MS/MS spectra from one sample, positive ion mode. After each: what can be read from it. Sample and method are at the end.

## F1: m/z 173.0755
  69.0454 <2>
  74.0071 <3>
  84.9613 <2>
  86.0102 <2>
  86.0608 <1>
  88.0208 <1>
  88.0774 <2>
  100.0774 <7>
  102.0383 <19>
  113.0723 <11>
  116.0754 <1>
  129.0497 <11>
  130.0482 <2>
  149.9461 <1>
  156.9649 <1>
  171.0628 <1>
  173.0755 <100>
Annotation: C7H13N2OS+; most likely C7H12N2OS as [M+H]+. No structure assigned. Confidence 0.81. Observed at 0.3 min.
Annotated peaks: 69.0454 = C3H5N2+; 74.0071 = C2H4NS+ (C5H9NO lost); 86.0608 = C4H8NO+ (C3H5NS lost); 88.0774 = C4H10NO+ (C3H3NS lost); 100.0774 = C5H10NO+ (C2H3NS lost); 102.0383 = C4H8NS+ (C3H5NO lost); 113.0723 = C5H9N2O+ (C2H4S lost); 129.0497 = C5H9N2S+ (C2H4O lost); 173.0755 = C7H13N2OS+ precursor
Ranked candidates for C7H12N2OS [M+H]+: 4-(4,5-dihydro-1,3-thiazol-2-yl)morpholine, C1CSC(N2CCOCC2)=N1 38%; none of these 62%

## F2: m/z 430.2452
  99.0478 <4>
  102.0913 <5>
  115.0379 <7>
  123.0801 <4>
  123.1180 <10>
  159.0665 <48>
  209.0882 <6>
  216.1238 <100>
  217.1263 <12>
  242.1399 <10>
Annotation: Fragments with one fitting formula: 123.1180 C9H15+. Formula: undetermined. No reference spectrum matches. Observed at 3.9 min.

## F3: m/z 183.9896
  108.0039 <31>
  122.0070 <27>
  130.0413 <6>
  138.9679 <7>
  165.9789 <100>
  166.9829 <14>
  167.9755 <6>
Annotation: Tentatively 2-hydroxysulfanyl-1,3-benzothiazole, OSc1nc2ccccc2s1 (C7H5NOS2, [M+H]+). Confidence 0.60. Observed at 4.4 min.
Annotated peaks: 108.0039 = C6H4S+•; 122.0070 = C6H4NS+ (CH2OS lost); 165.9789 = C7H4NS2+ (H2O lost)
Ranked candidates for C7H5NOS2 [M+H]+: 2-hydroxysulfanyl-1,3-benzothiazole, OSc1nc2ccccc2s1 60%; none of these 40%

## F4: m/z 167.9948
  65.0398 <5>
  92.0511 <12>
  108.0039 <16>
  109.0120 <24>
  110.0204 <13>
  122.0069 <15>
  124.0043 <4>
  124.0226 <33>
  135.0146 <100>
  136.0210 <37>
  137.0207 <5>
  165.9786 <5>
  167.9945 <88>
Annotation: [M+H]+ of C7H5NS2, probably 2-Mercaptobenzothiazole, Sc1nc2ccccc2s1. Likely class: Benzothiazoles. Confidence 0.74. Observed at 4.5 min.
Annotated peaks: 65.0398 = C5H5+; 92.0511 = C6H6N+ (CS2 lost); 108.0039 = C6H4S+•; 109.0120 = C6H5S+ (CHNS lost); 110.0204 = C6H6S+•; 122.0069 = C6H4NS+ (CH2S lost); 124.0226 = C6H6NS+ (CS lost); 135.0146 = C7H5NS+•; 167.9945 = C7H6NS2+ precursor
Ranked candidates for C7H5NS2 [M+H]+: 2-Mercaptobenzothiazole, Sc1nc2ccccc2s1 74%; none of these 26%

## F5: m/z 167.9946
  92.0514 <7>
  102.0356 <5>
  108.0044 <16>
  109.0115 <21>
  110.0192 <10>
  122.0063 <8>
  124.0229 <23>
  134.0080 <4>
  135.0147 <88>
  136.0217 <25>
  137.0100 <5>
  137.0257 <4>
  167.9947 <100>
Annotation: Best ion formula, uncertain: C7H6NS2+. The call may need more than this one scan. Confidence 0.56. Observed at 4.5 min.
Annotated peaks: 102.0356 = C7H4N+ (H2S2 lost); 108.0044 = C6H4S+•; 109.0115 = C6H5S+ (CHNS lost); 110.0192 = C6H6S+•; 122.0063 = C6H4NS+ (CH2S lost); 124.0229 = C6H6NS+ (CS lost); 134.0080 = C7H4NS+ (H2S lost); 135.0147 = C7H5NS+•; 167.9947 = C7H6NS2+ precursor
Ranked candidates for C7H5NS2 [M+H]+: 2-Mercaptobenzothiazole, Sc1nc2ccccc2s1 50%; none of these 50%

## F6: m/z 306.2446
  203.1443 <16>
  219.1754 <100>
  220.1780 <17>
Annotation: The ion is C19H32NO2+. Observed at 5.1 min.

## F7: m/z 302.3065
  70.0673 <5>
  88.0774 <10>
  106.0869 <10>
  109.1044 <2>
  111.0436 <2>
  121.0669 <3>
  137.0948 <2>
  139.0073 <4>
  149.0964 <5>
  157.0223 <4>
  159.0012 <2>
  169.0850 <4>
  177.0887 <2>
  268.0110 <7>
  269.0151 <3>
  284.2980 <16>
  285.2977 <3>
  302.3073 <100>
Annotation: C18H40NO2+; most likely C18H39NO2 as [M+H]+. No structure assigned. Observed at 6.5 min.

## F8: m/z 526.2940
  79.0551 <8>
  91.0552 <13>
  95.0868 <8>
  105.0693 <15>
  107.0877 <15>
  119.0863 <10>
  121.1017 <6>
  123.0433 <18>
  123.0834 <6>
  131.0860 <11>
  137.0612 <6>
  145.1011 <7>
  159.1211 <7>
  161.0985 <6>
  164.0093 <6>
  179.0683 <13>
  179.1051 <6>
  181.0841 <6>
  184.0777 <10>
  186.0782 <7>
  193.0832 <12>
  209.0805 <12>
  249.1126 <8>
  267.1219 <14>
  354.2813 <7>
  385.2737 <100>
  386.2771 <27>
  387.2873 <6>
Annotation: The ion is C27H45NO7P+. Observed at 6.7 min.

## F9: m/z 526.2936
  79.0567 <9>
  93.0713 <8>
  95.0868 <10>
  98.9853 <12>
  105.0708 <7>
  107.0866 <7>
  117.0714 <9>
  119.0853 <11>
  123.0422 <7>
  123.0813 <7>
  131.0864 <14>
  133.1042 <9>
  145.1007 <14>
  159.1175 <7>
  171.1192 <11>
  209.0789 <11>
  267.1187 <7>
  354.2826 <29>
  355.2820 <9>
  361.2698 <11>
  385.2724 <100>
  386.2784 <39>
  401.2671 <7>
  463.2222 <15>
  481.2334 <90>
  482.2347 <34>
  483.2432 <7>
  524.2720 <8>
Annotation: Best ion formula, uncertain: C27H45NO7P+. Observed at 6.8 min.

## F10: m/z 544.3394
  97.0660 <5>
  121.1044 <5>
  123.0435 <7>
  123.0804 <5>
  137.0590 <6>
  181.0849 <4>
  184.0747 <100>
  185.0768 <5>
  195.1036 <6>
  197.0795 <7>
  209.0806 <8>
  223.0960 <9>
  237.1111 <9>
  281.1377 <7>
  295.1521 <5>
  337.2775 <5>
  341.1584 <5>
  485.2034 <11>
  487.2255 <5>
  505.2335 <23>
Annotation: Tentatively the lipid LPC 20:4 (C28H50NO7P, [M+H]+). Confidence 0.60. Observed at 6.8 min.
Annotated peaks: 97.0660 = C6H9O+; 184.0747 = C5H15NO4P+; 337.2775 = C21H37O3+

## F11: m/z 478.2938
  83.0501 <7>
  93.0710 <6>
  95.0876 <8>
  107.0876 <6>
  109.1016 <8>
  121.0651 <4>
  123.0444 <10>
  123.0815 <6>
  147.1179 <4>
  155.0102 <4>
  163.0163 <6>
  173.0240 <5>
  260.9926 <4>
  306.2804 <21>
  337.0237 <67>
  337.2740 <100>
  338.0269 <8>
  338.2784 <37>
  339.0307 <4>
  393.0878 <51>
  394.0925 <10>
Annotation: The ion is C23H45NO7P+. Observed at 6.8 min.

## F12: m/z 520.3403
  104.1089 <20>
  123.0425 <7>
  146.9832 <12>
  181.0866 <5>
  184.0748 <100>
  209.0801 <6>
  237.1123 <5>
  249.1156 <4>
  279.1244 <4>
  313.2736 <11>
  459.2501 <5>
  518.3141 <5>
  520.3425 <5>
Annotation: Best ion formula, uncertain: C26H51NO7P+. The call may need more than this one scan. Confidence 0.63. Observed at 7.0 min.
Annotated peaks: 104.1089 = C5H14NO+; 184.0748 = C5H15NO4P+; 520.3425 = C26H51NO7P+ precursor

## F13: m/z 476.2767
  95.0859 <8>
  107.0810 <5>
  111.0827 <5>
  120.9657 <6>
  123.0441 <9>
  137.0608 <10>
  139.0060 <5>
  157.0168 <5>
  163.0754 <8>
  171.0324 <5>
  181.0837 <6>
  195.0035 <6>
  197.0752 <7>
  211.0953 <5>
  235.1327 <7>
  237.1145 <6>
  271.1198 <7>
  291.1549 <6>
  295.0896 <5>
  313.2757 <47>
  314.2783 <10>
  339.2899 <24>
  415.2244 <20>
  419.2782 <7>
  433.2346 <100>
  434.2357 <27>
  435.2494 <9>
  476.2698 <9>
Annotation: Best ion formula, uncertain: C21H44NNaO7P+. Observed at 7.0 min.

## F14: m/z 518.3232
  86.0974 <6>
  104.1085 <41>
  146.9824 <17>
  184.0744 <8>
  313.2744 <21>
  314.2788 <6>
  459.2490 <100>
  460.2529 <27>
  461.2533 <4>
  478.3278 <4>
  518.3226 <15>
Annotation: The ion is C24H50NNaO7P+. This scan alone may not settle the call. Observed at 7.0 min.

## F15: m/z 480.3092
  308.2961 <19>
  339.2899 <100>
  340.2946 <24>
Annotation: The ion is C23H47NO7P+. This scan alone may not settle the call. Observed at 7.1 min.

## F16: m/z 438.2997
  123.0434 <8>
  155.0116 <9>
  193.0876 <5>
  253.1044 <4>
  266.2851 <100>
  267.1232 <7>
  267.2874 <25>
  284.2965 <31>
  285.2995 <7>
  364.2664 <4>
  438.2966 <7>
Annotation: The ion is C21H45NO6P+. This scan alone may not settle the call. Observed at 7.1 min.

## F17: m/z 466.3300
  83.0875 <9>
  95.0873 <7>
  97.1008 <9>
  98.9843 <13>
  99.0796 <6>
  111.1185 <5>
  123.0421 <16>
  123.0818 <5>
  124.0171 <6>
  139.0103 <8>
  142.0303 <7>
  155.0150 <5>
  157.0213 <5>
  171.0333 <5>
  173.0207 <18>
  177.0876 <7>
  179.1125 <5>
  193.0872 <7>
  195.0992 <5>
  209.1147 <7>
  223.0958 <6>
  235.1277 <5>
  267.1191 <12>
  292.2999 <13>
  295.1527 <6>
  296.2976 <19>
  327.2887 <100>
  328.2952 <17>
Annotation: The ion is C23H49NO6P+. This scan alone may not settle the call. Observed at 7.3 min.

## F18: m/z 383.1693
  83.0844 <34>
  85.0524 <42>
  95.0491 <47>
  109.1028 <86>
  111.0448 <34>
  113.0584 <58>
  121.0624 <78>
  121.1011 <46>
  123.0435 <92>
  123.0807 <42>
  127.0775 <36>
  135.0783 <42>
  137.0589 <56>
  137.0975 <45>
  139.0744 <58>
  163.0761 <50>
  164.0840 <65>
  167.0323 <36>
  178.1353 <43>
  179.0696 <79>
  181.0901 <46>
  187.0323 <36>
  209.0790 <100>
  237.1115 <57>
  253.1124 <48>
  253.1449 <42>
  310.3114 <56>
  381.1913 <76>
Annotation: Best ion formula, uncertain: C19H27O8+. The call may need more than this one scan. Observed at 7.4 min.

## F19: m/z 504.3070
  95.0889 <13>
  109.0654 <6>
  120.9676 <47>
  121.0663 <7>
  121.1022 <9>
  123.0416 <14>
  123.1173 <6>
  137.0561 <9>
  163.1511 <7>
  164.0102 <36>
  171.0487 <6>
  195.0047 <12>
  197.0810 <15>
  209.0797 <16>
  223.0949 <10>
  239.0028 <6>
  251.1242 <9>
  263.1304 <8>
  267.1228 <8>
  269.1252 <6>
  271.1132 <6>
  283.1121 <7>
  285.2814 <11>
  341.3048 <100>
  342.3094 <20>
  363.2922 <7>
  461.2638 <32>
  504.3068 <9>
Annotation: The ion is C23H48NNaO7P+. Observed at 7.5 min.

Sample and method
Source given for the study: food metagenome
Instrument: maXis
Preparation in this study: Ethanol extraction; C18 reversed-phase UHPLC; Bruker maXis Impact QTOF, positive polarity, LC-MS and LC-MS/MS.
Material: food
Extract: ethanol
Food: Fried egg
Method: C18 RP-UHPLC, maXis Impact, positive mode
Setting: Amazon food
Dataset: UrbanizationGradient Foods
Tags: food, amazon
Accession: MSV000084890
